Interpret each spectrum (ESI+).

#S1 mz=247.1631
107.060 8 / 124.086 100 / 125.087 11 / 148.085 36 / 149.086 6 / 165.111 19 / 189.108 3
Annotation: Best ion formula, uncertain: C12H19N6+. Estimated probability 0.74. tR 16.2 min.

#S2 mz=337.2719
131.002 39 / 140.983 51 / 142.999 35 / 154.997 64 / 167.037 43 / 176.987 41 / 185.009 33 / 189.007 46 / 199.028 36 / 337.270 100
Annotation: Best ion formula, uncertain: C19H38NaO3+. Another ion of the same compound would help confirm this. Much of the strong signal is not assigned to this ion. tR 12.0 min.

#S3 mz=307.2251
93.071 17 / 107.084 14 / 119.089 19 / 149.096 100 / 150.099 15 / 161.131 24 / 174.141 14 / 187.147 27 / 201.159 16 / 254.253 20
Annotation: Best ion formula, uncertain: C19H31O3+. Much of the strong signal is not assigned to this ion. tR 10.1 min.

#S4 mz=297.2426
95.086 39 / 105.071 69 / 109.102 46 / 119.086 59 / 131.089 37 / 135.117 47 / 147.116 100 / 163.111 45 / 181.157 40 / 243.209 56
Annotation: Best ion formula, uncertain: C18H33O3+. Another ion of the same compound would help confirm this. Estimated probability 0.82. tR 10.1 min.

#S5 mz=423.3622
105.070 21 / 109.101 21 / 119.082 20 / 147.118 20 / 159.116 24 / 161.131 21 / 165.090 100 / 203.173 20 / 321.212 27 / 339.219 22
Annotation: Composition C30H47O+; not identified further. Another ion of the same compound would help confirm this. Much of the strong signal is not assigned to this ion. tR 10.5 min.

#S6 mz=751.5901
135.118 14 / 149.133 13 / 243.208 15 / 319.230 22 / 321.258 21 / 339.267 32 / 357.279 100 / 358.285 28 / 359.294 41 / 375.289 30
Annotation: [M+H]+ of C48H78O6; a weak lead is CC(CCC(=O)O)C1CCC2C3CCC4CC(OC(=O)CCC(C)C5CCC6C7CCC8CC(O)CCC8(C)C7CC(O)C56C)CCC4(C)C3CCC12C or something close to it. This scan alone may not settle the call. Estimated probability 0.50. tR 10.2 min.
Possible structures for C48H78O6 [M+H]+ (probability): CC(CCC(=O)O)C1CCC2C3CCC4CC(OC(=O)CCC(C)C5CCC6C7CC(O)C8CC(O)CCC8(C)C7CCC56C)CCC4(C)C3CCC12C, p=0.09; CC(CCC(=O)OC1CCC2(C)C(CCC3C2CC(O)C2(C)C(C(C)CCC(=O)O)CCC32)C1)C1CCC2C3CCC4CC(O)CCC4(C)C3CCC12C, p=0.06; CC(CCC(=O)O)C1CCC2C3CCC4CC(OC(=O)CCC(C)C5CCC6C7CCC8CC(O)CCC8(C)C7CC(O)C56C)CCC4(C)C3CCC12C, p=0.05; CC(CCC(=O)OC1CCC2(C)C(C1)CC(O)C1C2CCC2(C)C(C(C)CCC(=O)O)CCC12)C1CCC2C3CCC4CC(O)CCC4(C)C3CCC12C (in silico), p=0.05; CC(CCC(=O)O)C1CCC2C3CCC4CC(OC(=O)CCC(C)C5CCC6C7C(O)CC8CC(O)CCC8(C)C7CCC56C)CCC4(C)C3CCC12C, p=0.04; not listed, p=0.71

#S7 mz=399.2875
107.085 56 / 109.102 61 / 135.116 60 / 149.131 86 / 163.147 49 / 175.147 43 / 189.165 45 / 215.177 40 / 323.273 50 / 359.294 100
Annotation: [M+Na]+ of C24H40O3; probably Lithocholic acid, CC(CCC(=O)O)C1CCC2C3CCC4CC(O)CCC4(C)C3CCC12C or a near isomer. Estimated probability 0.90. tR 10.0 min.
Possible structures for C24H40O3 [M+Na]+ (probability): Lithocholic acid, CC(CCC(=O)O)C1CCC2C3CCC4CC(O)CCC4(C)C3CCC12C, p=0.50; CC(CCC(=O)O)C1CCC2C3CCC4CCCCC4(C)C3C(O)CC12C, p=0.10; 7alpha-Hydroxy-5beta-cholan-24-oic Acid, CC(CCC(=O)O)C1CCC2C3C(O)CC4CCCCC4(C)C3CCC12C, p=0.09; CC(CCC(=O)O)C1CCC2C3CC(O)C4CCCCC4(C)C3CCC12C, p=0.04; CC(CCC(=O)O)C1CCC2C3CCC4CC(O)CCC4C3CCCC12C, p=0.04; not listed, p=0.23

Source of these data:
Species: Homo sapiens
Instrument: maXis
Study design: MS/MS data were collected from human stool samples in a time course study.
Material: stool
Method: maXis instrument, MS/MS
Data set: Human Stool Study from Human Stool
